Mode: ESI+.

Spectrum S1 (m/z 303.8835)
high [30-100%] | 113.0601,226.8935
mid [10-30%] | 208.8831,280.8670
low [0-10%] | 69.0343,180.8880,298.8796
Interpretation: Reads as inorganic or metal-containing ion. Retention 9.0 min.

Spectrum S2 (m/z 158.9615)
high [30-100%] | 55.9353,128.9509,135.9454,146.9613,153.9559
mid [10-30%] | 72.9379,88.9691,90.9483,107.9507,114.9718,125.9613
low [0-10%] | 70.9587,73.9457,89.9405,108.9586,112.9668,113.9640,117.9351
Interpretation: Reads as inorganic or metal-containing ion. Retention 9.0 min.

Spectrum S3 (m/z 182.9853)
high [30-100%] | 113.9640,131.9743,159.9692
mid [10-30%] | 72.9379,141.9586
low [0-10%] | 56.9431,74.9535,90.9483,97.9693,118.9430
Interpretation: Reads as inorganic or metal-containing ion. Retention 9.0 min.

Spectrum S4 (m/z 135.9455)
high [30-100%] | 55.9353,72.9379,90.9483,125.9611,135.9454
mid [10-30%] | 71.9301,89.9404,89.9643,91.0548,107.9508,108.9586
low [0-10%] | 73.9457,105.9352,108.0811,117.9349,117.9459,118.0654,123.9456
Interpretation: Reads as inorganic or metal-containing ion. Retention 9.0 min.

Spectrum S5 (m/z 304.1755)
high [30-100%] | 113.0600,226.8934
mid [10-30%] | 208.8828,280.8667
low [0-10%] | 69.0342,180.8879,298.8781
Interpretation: Likely C=C(C)C(=O)OCCOCCOCCOC(=O)C(=C)C (C14H22O6, [M+NH4]+). Retention 9.0 min.
Possible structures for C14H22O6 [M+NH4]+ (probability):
- C=C(C)C(=O)OCCOCCOCCOC(=O)C(=C)C (0.74)
- none of these (0.26)

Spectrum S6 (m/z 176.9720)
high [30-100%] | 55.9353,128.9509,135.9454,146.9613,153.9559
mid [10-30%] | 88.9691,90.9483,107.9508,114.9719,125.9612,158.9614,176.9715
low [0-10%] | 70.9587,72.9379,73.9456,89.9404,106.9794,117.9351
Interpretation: Reads as inorganic or metal-containing ion. Retention 9.0 min.

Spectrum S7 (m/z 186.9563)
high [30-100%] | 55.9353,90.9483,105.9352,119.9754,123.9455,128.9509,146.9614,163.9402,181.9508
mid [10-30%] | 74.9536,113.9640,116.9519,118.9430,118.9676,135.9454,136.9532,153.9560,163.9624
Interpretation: Reads as inorganic or metal-containing ion. Retention 9.0 min.

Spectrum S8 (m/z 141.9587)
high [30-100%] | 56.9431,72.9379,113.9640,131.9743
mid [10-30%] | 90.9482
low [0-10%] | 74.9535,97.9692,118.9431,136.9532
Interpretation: Reads as inorganic or metal-containing ion. Retention 9.0 min.

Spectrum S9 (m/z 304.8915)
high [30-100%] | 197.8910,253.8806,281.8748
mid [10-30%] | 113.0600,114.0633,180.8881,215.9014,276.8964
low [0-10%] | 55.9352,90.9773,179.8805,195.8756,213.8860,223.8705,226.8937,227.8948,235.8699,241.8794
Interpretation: Reads as inorganic or metal-containing ion. Retention 9.0 min.

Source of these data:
Mass spectrometer: Q Exactive Focus
Preparation in this study: UHPLC-HRMS on a Q Exactive Focus in positive ionisation mode.
Sample: method: UHPLC-HRMS Q Exactive Focus positive mode; run type: pooled QC
Title: PA M1 PA14 dataset workshop material
Keywords: workshop, pseudomonas aeruginosa
Accession: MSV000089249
